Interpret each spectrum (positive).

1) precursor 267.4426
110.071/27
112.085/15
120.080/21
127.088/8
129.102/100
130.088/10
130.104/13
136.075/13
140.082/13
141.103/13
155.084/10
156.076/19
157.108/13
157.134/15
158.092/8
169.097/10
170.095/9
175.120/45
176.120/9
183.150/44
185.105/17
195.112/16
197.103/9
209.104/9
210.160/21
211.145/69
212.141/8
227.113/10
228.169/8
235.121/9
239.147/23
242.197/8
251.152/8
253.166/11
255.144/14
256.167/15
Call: No formula scored well. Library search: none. Retention 212 s.

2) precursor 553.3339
155.118/4
183.112/4
195.112/4 "C10H15N2O2+"
200.139/28 "C9H18N3O2+"
201.142/3
228.134/8 "C10H18N3O3+"
229.154/86 "C11H21N2O3+"
230.157/10
326.207/100 "C16H28N3O4+"
327.210/19
Call: [M+H]+ of C26H44N6O7; a weak lead is CCC(C)C(NC(=O)C(N)CC(N)=O)C(=O)N1CCCC1C(=O)N1CCCC1C(=O)NC(CC(C)C)C(=O)O or something close to it. Class: Polypeptides. (p = 0.52). Retention 271 s.
Candidates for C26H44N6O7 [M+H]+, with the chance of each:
- CCC(C)C(NC(=O)C(N)CC(N)=O)C(=O)N1CCCC1C(=O)N1CCCC1C(=O)NC(CC(C)C)C(=O)O: 30%
- CCC(C)C(NC(=O)C1CCCN1C(=O)C1CCCN1C(=O)C(NC(=O)C(N)CC(N)=O)C(C)CC)C(=O)O (in silico): 10%
- other: 60%

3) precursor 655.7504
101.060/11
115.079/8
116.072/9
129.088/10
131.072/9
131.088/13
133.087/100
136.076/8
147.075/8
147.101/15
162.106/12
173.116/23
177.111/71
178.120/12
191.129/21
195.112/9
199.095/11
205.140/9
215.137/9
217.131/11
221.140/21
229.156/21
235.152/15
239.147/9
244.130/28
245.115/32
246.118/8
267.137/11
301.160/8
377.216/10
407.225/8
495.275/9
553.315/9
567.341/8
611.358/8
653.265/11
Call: Low-mass fragments fit 133.087 C6H13O3+, 101.060 C5H9O2+. Possible markers: 133.087 (polyethylene glycol unit). No formula scored well. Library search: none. Retention 403 s.

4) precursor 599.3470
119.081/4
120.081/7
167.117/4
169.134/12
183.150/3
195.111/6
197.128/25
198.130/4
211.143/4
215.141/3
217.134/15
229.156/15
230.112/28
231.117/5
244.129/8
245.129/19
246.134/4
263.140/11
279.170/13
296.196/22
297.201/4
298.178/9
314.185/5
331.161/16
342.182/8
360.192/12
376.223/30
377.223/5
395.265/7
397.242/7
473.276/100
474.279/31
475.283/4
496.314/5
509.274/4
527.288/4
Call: Low-mass fragments fit 169.134 C9H17N2O+, 120.081 C8H10N+. No formula scored well. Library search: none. Retention 316 s.

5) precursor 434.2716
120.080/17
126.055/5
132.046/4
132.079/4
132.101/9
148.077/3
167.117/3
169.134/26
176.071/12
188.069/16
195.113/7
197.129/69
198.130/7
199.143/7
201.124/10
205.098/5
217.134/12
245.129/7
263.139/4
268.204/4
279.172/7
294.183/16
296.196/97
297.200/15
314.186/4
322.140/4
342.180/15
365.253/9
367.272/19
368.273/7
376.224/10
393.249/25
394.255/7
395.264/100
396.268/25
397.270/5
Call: Low-mass fragments fit 169.134 C9H17N2O+, 120.080 C8H10N+. Possible markers: 120.080 (phenylalanine immonium). No formula scored well. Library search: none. Retention 322 s.

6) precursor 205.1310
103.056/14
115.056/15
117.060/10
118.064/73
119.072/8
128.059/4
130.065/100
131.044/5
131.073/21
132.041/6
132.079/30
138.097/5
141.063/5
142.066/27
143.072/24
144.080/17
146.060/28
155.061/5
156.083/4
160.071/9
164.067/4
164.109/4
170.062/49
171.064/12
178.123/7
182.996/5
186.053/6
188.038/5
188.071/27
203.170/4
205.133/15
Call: No formula scored well. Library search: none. Retention 361 s.

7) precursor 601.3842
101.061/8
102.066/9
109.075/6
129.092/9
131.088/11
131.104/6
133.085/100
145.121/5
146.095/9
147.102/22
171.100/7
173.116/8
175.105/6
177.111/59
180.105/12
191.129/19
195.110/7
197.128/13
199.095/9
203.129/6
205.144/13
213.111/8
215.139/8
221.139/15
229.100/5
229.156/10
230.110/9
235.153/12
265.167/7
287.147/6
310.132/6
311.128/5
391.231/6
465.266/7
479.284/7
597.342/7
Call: Low-mass fragments fit 147.102 C7H15O3+, 129.092 C7H13O2+. No formula scored well. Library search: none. Retention 416 s.

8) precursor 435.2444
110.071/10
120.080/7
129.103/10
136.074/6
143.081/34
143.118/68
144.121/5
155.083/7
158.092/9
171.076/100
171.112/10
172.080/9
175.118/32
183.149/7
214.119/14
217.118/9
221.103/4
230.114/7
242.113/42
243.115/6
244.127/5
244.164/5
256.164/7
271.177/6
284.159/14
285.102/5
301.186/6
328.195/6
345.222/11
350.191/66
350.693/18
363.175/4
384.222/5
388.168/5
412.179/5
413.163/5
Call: Low-mass fragments fit 171.076 C7H11N2O3+, 158.092 C6H12N3O2+, 143.081 C6H11N2O2+, 129.103 C6H13N2O+, 120.080 C8H10N+, 110.071 C5H8N3+. No formula scored well. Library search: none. Retention 232 s.

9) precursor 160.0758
103.053/9
105.074/9
114.087/4
115.056/18
117.057/13 "C8H7N+•"
118.060/10
129.055/5
130.066/100 "C9H8N+"
131.068/12
132.080/28
133.083/9
134.073/4
142.067/5
143.073/31 "C10H9N+•"
160.075/46 "C10H10NO+ (precursor)"
Call: Tentatively quinolin-4-ylmethanol, OCc1ccnc2ccccc12 (C10H9NO, [M+H]+). A better scan would help confirm this. (p = 0.55). Retention 121 s.
Candidates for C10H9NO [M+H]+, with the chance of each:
- quinolin-4-ylmethanol, OCc1ccnc2ccccc12: 55%
- other: 45%

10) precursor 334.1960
110.072/8 "C5H8N3+"
113.089/7
120.082/13
129.098/6
136.076/19 "C8H10NO+"
140.082/8 "C6H10N3O+"
141.105/8
142.124/7 "C8H16NO+"
143.119/6
147.114/7
148.065/6
155.082/9 "C7H11N2O2+"
157.131/9
159.115/6
172.115/7
174.109/7
175.116/12
185.097/6 "C13H13O+"
187.145/100 "C9H19N2O2+"
188.148/12
196.140/7
199.070/6
211.106/6
221.059/6
223.150/9
227.114/11
231.126/7
235.115/8
240.131/10
240.173/6
244.175/9
257.993/8
258.043/6
261.149/8
268.176/6 "C11H26NO6+"
282.166/6 "C10H24N3O6+"
Call: C14H28N3O6+; most likely C14H27N3O6 as [M+H]+. No structure assigned. Class: Polypeptides. A better scan would help confirm this. (p = 0.91). Retention 132 s.
Candidates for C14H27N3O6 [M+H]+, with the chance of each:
- Leu-Thr-Thr, CC(C)CC(N)C(=O)NC(C(=O)NC(C(=O)O)C(C)O)C(C)O: 9%
- Ile-Thr-Thr, CCC(C)C(N)C(=O)NC(C(=O)NC(C(=O)O)C(C)O)C(C)O: 3%
- Thr-Ile-Thr, CCC(C)C(NC(=O)C(N)C(C)O)C(=O)NC(C(=O)O)C(C)O: 3%
- other: 85%

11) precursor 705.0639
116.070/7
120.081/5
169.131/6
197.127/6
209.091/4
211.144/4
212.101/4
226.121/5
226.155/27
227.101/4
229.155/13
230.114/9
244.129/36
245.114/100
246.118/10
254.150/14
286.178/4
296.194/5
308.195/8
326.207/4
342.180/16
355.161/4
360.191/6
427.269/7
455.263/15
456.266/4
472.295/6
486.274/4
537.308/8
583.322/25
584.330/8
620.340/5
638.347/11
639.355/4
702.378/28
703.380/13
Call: Low-mass fragments fit 120.081 C8H10N+, 116.070 C5H10NO2+. No formula scored well. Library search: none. Retention 344 s.

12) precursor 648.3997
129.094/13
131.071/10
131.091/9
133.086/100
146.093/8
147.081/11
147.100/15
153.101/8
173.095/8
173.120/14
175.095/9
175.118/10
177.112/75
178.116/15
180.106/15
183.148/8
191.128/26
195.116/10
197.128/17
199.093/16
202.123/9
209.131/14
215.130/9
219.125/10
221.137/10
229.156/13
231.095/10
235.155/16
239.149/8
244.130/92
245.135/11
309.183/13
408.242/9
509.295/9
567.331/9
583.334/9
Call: Low-mass fragments fit 133.086 C6H13O3+, 131.071 C6H11O3+. Possible markers: 133.086 (polyethylene glycol unit). No formula scored well. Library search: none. Retention 405 s.

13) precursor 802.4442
129.103/3
147.077/4
217.116/3
227.101/4
233.129/7 "C13H17N2O2+"
244.129/100 "C10H18N3O4+"
245.130/11
261.123/8 "C14H17N2O3+"
281.195/4
299.206/8
314.171/4
396.256/3
407.192/5
504.243/31 "C19H34N7O9+"
505.247/10
531.332/3
559.324/15
560.323/7
802.445/44 "C38H60N9O10+ (precursor)"
Call: [M+H]+ of C38H59N9O10; a weak lead is CC(NC(=O)C(N)CCCCN)C(=O)NC(C(=O)N1CCCC1C(=O)NC(Cc1ccc(O)cc1)C(=O)N1CCCC1C(=O)NC(CCC(N)=O)C(=O)O)C(C)C or something close to it. Class: Carboxylic acids and derivatives. (p = 0.52). Retention 226 s.
Candidates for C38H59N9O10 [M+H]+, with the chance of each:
- CC(NC(=O)C(N)CCCCN)C(=O)NC(C(=O)N1CCCC1C(=O)NC(Cc1ccc(O)cc1)C(=O)N1CCCC1C(=O)NC(CCC(N)=O)C(=O)O)C(C)C: 52%
- CC(N)C(=O)NC(CCCCN)C(=O)NC(C(=O)N1CCCC1C(=O)NC(Cc1ccc(O)cc1)C(=O)N1CCCC1C(=O)NC(CCC(N)=O)C(=O)O)C(C)C (in silico): 4%
- other: 44%

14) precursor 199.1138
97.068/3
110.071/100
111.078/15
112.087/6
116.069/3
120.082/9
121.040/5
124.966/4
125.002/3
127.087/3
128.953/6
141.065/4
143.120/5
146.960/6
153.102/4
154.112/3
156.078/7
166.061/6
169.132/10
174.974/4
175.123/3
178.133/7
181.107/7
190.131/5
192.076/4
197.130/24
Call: No formula scored well. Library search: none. Retention 104 s.

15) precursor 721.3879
133.086/23
136.081/4
147.102/7 "C7H15O3+"
169.097/5 "C8H13N2O2+"
169.134/7 "C9H17N2O+"
173.118/5 "C9H17O3+"
177.111/11
183.149/9 "C10H19N2O+"
191.128/4 "C9H19O4+"
199.094/5
212.101/7 "C7H15N3NaO3+"
217.135/5 "C13H17N2O+"
229.155/22 "C11H21N2O3+"
230.115/6
235.155/5
244.129/9 "C10H18N3O4+"
245.114/14
249.122/5
266.150/7 "C13H20N3O3+"
280.199/5
283.168/5
297.195/6
310.135/4
342.179/5
358.201/4
365.218/6
366.216/4
401.180/5
455.266/4
461.246/4
473.266/11
495.252/6
562.327/5
608.306/41
609.306/6
721.387/100 "C36H54N6NaO8+ (precursor)"
Call: C36H54N6NaO8+; most likely C36H54N6O8 as [M+Na]+. No structure assigned. This ion alone may not settle the call. (p = 0.76). Retention 397 s.

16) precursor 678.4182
112.113/5 "C7H14N+"
147.076/8 "C5H11N2O3+"
169.134/12 "C9H17N2O+"
197.128/6 "C10H17N2O2+"
211.180/31 "C12H23N2O+"
212.183/4
227.104/3
229.155/7 "C11H21N2O3+"
239.175/56 "C13H23N2O2+"
240.178/7
244.129/100 "C10H18N3O4+"
245.131/12
336.228/21 "C18H30N3O3+"
337.229/4
435.296/8
440.249/10 "C20H34N5O6+"
441.252/3
Call: Tentative composition C33H56N7O8+. (p = 0.56). Retention 317 s.

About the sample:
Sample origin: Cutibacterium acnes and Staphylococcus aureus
Mass spectrometer: maXis
Preparation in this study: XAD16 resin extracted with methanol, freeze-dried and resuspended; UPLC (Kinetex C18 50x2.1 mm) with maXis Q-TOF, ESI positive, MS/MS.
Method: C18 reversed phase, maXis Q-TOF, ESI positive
Setting: anaerobic
Medium: BHI with XAD16
Treatment: coculture
Material: culture XAD16 extract
Strain: KPA171202 and JE2
Extract: methanol-water (4:1)
Study: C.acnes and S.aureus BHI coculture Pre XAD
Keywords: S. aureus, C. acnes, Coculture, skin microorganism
